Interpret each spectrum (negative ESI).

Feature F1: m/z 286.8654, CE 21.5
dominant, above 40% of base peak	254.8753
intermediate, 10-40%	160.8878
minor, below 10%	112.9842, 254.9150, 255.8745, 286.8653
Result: Reads as inorganic or metal-containing ion. A better scan would help confirm this. Eluted at 32.1 min.

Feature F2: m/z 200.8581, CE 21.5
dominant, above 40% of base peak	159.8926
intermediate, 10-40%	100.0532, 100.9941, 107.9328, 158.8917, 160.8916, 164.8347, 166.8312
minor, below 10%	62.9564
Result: Reads as inorganic or metal-containing ion. The spectrum may be mixed. Eluted at 32.0 min.

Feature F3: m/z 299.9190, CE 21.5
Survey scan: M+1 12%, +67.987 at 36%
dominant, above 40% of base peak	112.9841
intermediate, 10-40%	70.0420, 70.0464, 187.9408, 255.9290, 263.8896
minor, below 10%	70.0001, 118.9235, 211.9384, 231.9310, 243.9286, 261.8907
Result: Reads as inorganic or metal-containing ion. Eluted at 32.0 min.

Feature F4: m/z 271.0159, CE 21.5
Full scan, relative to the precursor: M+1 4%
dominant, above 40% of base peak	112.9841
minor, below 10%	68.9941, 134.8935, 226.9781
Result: Reads as inorganic or metal-containing ion. Eluted at 32.0 min.

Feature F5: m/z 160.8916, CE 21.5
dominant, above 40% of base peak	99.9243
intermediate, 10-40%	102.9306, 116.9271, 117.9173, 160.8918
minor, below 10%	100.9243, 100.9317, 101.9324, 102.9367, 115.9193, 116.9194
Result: Reads as inorganic or metal-containing ion. The spectrum may be mixed. Eluted at 32.0 min.

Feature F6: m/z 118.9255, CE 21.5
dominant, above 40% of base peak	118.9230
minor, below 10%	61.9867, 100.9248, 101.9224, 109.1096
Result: Reads as inorganic or metal-containing ion. The spectrum may be mixed. Eluted at 32.0 min.

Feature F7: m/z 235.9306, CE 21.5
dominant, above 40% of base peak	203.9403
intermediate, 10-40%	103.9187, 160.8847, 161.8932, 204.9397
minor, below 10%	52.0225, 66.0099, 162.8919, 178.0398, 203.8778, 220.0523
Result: Reads as inorganic or metal-containing ion. Eluted at 32.0 min.

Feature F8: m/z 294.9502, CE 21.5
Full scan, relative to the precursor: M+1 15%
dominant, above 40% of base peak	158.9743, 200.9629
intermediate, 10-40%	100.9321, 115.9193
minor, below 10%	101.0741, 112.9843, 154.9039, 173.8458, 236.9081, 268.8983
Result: Reads as inorganic or metal-containing ion. Eluted at 32.1 min.

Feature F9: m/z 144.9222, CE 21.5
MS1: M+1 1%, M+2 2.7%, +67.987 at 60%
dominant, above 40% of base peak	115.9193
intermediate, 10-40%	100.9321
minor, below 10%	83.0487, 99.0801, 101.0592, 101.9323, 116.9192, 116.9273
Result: Reads as inorganic or metal-containing ion. Eluted at 32.2 min.

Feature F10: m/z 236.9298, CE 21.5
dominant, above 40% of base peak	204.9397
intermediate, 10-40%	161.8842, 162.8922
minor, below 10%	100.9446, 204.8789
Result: Reads as inorganic or metal-containing ion. Eluted at 32.0 min.

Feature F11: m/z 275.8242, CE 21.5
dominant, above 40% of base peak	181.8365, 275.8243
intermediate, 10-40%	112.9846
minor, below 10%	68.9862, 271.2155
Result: Reads as inorganic or metal-containing ion. Eluted at 32.0 min.

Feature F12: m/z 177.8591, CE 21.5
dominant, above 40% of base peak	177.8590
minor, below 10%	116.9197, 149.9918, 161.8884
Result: Reads as inorganic or metal-containing ion. A better scan would help confirm this. Eluted at 32.0 min.

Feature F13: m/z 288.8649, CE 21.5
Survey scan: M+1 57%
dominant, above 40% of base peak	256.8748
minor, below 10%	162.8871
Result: Reads as inorganic or metal-containing ion. A better scan would help confirm this. Eluted at 32.0 min.

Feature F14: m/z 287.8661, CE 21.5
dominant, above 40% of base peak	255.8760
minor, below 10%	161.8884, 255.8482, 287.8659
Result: Reads as inorganic or metal-containing ion. A better scan would help confirm this. Eluted at 32.0 min.

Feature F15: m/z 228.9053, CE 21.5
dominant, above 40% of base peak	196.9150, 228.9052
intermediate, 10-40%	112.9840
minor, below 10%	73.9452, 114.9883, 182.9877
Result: Reads as inorganic or metal-containing ion. Eluted at 32.1 min.

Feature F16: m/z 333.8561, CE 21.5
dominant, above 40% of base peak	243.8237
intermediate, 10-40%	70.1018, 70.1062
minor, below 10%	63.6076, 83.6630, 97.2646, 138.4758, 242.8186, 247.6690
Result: Reads as inorganic or metal-containing ion. A better scan would help confirm this. Eluted at 32.1 min.

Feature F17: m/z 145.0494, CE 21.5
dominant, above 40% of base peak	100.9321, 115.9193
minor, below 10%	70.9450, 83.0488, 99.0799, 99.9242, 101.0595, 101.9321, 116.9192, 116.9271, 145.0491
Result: Reads as inorganic or metal-containing ion. The spectrum may be mixed. Eluted at 32.1 min.

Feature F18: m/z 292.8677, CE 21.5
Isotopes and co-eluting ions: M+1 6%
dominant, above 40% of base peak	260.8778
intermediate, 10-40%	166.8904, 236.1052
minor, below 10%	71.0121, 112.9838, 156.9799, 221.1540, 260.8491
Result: Reads as inorganic or metal-containing ion. Eluted at 32.0 min.

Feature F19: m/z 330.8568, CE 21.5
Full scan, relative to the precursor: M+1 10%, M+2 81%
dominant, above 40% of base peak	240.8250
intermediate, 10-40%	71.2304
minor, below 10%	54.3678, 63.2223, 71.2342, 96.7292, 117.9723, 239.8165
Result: Reads as inorganic or metal-containing ion. A better scan would help confirm this. Eluted at 32.0 min.

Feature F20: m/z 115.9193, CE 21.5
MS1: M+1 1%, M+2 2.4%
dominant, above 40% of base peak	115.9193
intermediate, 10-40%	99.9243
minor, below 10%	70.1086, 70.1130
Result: Reads as inorganic or metal-containing ion. A better scan would help confirm this. Eluted at 32.0 min.

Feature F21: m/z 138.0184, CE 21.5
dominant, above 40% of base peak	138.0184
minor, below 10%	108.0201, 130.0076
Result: Reads as inorganic or metal-containing ion. A better scan would help confirm this. Eluted at 32.1 min.

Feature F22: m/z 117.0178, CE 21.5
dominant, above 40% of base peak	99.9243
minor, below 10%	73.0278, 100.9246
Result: Reads as inorganic or metal-containing ion. A better scan would help confirm this. The spectrum may be mixed. Eluted at 32.1 min.

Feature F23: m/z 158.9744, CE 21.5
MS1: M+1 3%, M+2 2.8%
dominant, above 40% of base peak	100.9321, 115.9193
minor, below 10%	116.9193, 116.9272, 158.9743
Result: Reads as inorganic or metal-containing ion. Eluted at 32.1 min.

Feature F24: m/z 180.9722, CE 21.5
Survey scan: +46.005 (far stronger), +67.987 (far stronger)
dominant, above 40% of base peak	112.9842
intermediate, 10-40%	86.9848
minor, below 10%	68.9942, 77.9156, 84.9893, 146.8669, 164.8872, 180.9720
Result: Reads as inorganic or metal-containing ion. Eluted at 32.0 min.

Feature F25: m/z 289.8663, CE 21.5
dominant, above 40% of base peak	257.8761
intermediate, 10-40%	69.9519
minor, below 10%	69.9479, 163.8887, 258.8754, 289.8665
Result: Reads as inorganic or metal-containing ion. A better scan would help confirm this. Eluted at 32.0 min.

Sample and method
Organism: Solanum lycopersicum
Mass spectrometer: Thermo Q Exactive Plus Orbitrap
Material: roots
Treatment: hypoxia (48 h waterlogging)
Strain: Moneymaker
Method: C30 reversed phase, negative mode
Extract: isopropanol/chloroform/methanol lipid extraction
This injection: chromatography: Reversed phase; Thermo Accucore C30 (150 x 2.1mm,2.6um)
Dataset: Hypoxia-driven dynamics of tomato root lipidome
